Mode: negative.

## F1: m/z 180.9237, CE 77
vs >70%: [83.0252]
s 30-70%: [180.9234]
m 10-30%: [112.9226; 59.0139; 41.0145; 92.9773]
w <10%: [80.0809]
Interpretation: No formula scored well. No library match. It comes off at 5.1 min.

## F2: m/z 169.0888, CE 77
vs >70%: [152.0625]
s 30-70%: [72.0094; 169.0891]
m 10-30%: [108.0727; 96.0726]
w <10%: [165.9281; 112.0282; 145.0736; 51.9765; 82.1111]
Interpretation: Precursor loses NH3 to 152.0625. No formula scored well. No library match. It comes off at 5.1 min.

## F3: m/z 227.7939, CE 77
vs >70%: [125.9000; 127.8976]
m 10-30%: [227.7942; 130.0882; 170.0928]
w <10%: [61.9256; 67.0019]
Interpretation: Likely inorganic or metal-containing ion. A better scan would help confirm this. (p = 0.78). It comes off at 5.1 min.

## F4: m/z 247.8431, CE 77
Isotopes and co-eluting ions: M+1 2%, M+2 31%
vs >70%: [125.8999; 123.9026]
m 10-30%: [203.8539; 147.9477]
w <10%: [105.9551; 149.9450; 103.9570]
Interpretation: Likely inorganic or metal-containing ion. (p = 0.80). It comes off at 5.1 min.

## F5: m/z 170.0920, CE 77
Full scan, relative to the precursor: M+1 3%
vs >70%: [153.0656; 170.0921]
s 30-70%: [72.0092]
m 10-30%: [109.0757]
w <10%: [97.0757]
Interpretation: Precursor loses NH3 to 153.0656. No formula scored well. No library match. It comes off at 5.1 min.

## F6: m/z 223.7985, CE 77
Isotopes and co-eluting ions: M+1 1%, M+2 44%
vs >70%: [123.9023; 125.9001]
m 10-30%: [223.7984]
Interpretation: Likely inorganic or metal-containing ion. A better scan would help confirm this. (p = 0.78). It comes off at 5.0 min.

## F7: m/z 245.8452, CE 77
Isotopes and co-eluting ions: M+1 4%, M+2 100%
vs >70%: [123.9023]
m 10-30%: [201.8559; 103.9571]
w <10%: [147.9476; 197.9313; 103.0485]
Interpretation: Likely inorganic or metal-containing ion. (p = 0.80). It comes off at 5.0 min.

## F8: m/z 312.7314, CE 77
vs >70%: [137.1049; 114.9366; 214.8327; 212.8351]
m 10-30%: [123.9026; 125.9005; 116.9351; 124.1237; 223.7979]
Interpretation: Likely inorganic or metal-containing ion. (p = 0.80). It comes off at 5.2 min.

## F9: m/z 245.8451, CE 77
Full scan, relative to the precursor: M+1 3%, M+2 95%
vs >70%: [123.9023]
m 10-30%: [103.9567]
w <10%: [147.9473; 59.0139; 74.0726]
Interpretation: Likely inorganic or metal-containing ion. A better scan would help confirm this. (p = 0.78). It comes off at 5.2 min.

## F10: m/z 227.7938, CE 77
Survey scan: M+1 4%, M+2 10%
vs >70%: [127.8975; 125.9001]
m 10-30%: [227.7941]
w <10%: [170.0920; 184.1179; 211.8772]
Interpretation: Likely inorganic or metal-containing ion. (p = 0.80). It comes off at 5.0 min.

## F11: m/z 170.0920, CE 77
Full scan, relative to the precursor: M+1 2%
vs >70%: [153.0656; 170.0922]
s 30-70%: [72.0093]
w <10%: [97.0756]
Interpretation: Precursor loses NH3 to 153.0656. No formula scored well. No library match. It comes off at 5.2 min.

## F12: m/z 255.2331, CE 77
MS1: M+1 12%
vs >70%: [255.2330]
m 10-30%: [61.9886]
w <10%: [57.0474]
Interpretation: Composition C16H31O2-; not identified further. A better scan would help confirm this. It comes off at 5.1 min.

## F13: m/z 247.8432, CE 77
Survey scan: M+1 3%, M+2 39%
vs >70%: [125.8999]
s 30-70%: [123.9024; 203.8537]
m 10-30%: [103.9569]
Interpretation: Likely inorganic or metal-containing ion. (p = 0.80). It comes off at 5.2 min.

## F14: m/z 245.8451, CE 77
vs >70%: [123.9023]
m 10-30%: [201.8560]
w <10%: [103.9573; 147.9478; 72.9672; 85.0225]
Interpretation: Likely inorganic or metal-containing ion. (p = 0.80). It comes off at 5.1 min.

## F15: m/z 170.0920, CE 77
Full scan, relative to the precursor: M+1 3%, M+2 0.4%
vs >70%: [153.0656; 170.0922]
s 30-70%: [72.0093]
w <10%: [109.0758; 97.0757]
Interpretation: Precursor loses NH3 to 153.0656. No formula scored well. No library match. It comes off at 5.1 min.

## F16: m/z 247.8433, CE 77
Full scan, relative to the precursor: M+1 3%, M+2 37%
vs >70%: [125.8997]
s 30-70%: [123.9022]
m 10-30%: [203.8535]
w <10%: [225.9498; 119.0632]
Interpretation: Likely inorganic or metal-containing ion. (p = 0.80). It comes off at 5.0 min.

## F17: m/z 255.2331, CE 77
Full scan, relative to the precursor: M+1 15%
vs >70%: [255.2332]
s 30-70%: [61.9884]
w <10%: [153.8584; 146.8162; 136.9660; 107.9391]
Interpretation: Composition C16H31O2-; not identified further. It comes off at 5.1 min.

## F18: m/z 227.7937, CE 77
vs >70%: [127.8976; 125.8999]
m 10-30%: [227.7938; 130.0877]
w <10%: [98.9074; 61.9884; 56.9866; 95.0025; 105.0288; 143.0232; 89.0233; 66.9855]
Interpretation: Likely inorganic or metal-containing ion. (p = 0.80). It comes off at 5.2 min.

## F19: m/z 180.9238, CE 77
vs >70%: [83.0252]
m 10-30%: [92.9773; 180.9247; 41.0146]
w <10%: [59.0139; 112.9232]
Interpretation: No formula scored well. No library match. It comes off at 5.0 min.

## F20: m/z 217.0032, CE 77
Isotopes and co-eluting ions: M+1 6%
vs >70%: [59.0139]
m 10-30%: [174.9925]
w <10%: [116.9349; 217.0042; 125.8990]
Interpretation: Precursor loses C2H2O to 174.9925. No formula scored well. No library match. It comes off at 5.1 min.

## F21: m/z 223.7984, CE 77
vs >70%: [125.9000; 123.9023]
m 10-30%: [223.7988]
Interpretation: Likely inorganic or metal-containing ion. A better scan would help confirm this. (p = 0.78). It comes off at 5.1 min.

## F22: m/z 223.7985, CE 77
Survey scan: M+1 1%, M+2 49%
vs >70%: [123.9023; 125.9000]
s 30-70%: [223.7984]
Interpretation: Likely inorganic or metal-containing ion. A better scan would help confirm this. (p = 0.78). It comes off at 5.1 min.

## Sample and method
Instrument: Thermo Orbitrap Exploris 240
Preparation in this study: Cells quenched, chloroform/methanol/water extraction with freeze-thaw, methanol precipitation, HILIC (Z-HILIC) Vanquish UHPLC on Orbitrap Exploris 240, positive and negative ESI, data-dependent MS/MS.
Run type: pooled QC
This injection: material: Bacterial cells
Dataset: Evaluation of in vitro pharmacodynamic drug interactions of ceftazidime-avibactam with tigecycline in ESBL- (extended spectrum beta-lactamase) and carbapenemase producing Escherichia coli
